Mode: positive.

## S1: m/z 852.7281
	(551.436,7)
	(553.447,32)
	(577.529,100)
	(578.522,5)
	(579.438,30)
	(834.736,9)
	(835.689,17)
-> Ion formula C51H98NO8+; adduct and structure open. This scan alone may not settle the call. tR 25.6 min.

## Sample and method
Species: Homo sapiens
Mass spectrometer: LTQ Orbitrap Velos
Study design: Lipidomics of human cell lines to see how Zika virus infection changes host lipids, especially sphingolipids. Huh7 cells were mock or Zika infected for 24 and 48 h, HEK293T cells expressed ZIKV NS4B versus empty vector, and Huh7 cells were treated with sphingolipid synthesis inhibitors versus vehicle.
Treatment: Zika virus infection
Strain: Huh7 cell line
Material: cultured cells (lipid extract)
Method: positive ion mode lipidomics, LC-MS/MS
Time: 48 h post infection
Dataset: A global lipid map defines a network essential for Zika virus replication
